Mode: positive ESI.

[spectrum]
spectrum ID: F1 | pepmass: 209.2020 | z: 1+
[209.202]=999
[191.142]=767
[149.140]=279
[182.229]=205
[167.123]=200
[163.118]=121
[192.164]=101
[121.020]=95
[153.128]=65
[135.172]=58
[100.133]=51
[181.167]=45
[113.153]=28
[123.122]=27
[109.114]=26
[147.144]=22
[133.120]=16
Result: Unknown. RT = 7.0 min

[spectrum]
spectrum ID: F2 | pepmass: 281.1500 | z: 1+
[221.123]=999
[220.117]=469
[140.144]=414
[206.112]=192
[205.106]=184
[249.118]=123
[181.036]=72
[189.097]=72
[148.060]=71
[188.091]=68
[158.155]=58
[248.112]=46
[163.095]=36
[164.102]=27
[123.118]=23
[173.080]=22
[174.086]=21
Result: Small ions: 140.144 C9H18N+. RT = 3.0 min

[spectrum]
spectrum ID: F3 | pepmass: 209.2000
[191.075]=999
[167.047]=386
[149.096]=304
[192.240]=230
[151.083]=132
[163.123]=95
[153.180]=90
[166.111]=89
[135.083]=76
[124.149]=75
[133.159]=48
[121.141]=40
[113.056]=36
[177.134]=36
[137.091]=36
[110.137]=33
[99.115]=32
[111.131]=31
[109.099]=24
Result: Unknown. RT = 13.8 min

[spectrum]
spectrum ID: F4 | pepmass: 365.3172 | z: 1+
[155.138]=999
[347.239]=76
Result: Tentative composition C22H41N2O2+. RT = 10.8 min

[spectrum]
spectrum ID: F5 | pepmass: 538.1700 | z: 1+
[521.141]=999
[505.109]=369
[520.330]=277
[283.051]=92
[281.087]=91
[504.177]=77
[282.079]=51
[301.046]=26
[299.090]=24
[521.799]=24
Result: Formula candidates: C26H29NNaO10+ (score 0.25, explains 55%); C24H32N3O7S2+ (score 0.13, explains 59%). RT = 18.4 min

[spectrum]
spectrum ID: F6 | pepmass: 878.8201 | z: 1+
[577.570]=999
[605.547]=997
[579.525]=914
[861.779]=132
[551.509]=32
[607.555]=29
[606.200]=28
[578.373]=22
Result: Tentative composition C55H108NO6+. This scan alone may not settle the call. RT = 28.5 min

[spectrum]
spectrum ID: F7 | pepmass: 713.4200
[216.124]=999 = C10H18NO4+
[713.426]=879 = C36H61N2O12+ precursor
[298.203]=363 = C16H28NO4+
[499.304]=341
[123.117]=101 = C9H15+
[242.140]=44
[581.382]=32
[166.160]=31
[159.066]=27
[285.183]=23
[416.230]=22
[459.273]=21
Result: Tentative composition C36H61N2O12+. RT = 5.6 min

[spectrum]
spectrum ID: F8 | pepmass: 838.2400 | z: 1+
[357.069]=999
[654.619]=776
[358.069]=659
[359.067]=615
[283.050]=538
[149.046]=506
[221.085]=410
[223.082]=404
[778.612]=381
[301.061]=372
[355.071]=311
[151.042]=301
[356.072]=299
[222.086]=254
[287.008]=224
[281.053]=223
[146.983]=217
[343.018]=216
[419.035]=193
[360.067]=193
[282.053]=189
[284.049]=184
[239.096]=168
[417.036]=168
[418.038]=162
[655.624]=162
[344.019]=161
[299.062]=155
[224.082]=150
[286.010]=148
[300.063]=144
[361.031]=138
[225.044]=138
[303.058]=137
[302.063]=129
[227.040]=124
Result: Small ions: 149.046 C6H5N4O+. RT = 23.4 min

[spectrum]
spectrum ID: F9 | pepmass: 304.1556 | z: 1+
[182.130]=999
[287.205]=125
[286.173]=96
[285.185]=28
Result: Tentative composition C17H22NO4+. RT = 3.3 min

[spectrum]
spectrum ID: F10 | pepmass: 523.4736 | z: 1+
[523.474]=999 = C33H63O4+ precursor
[95.086]=328 = C7H11+
[109.102]=261 = C8H13+
[211.207]=162 = C14H27O+
[123.117]=157 = C9H15+
[239.238]=120 = C16H31O+
[97.101]=100 = C7H13+
[137.133]=82 = C10H17+
[111.117]=69 = C8H15+
[151.149]=31 = C11H19+
[193.196]=26 = C14H25+
[221.228]=20
[165.165]=16 = C12H21+
[125.133]=14 = C9H17+
[183.175]=14 = C12H23O+
Result: Tentative composition C33H63O4+. RT = 21.7 min

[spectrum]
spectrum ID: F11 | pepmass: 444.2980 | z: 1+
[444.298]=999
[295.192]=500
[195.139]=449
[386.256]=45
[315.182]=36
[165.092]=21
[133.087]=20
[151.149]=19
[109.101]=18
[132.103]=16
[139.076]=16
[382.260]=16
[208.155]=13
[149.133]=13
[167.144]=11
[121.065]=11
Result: Formula candidates: C23H42NO7+ (score 0.50, explains 95%). RT = 3.3 min

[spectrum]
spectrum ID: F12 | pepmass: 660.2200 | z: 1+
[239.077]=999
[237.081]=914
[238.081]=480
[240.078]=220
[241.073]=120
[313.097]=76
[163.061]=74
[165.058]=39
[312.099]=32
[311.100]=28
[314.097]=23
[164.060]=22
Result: Formula candidates: C30H40NNaO12P+ (score 0.17, explains 100%). RT = 16.5 min

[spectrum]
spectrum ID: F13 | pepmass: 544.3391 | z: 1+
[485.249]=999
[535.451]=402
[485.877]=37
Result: The ion is C26H52NNaO7P+. This scan alone may not settle the call. RT = 7.5 min

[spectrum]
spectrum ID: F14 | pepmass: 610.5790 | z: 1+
[283.264]=999 = C18H35O2+
[610.579]=310 = C38H76NO4+ precursor
[311.296]=172 = C20H39O2+
[255.233]=163 = C16H31O2+
Result: Tentative composition C38H76NO4+. RT = 21.9 min.
Structure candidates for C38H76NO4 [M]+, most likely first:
- bis(2-hexadecanoyloxyethyl)-dimethylazanium, CCCCCCCCCCCCCCCC(=O)OCC[N+](C)(C)CCOC(=O)CCCCCCCCCCCCCCC (36%)
- none of these (64%)

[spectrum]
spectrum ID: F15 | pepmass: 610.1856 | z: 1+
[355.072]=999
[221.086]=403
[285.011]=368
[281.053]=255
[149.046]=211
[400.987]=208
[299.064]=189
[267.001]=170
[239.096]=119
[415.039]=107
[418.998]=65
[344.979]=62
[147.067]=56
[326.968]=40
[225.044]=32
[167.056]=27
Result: Small ions: 149.046 C6H5N4O+, 147.067 C7H7N4+. RT = 20.2 min

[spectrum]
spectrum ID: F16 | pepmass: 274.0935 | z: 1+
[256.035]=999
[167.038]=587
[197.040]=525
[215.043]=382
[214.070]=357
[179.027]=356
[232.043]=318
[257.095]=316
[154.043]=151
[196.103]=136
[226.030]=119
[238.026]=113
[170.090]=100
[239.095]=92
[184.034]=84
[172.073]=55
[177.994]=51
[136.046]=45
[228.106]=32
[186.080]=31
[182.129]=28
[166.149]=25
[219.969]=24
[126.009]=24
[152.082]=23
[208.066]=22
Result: The ion is C11H16NO7+. This scan alone may not settle the call. Some main peaks are unassigned, so the spectrum may be mixed. RT = 2.2 min

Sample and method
Species: Homo sapiens
Instrument: LTQ Velos ETD
Preparation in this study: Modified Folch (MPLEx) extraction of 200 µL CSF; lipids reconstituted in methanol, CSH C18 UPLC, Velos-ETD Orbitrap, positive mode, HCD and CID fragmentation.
Method: lipidomics LC-MS/MS positive mode
Clinical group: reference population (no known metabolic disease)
Material: cerebrospinal fluid
Title: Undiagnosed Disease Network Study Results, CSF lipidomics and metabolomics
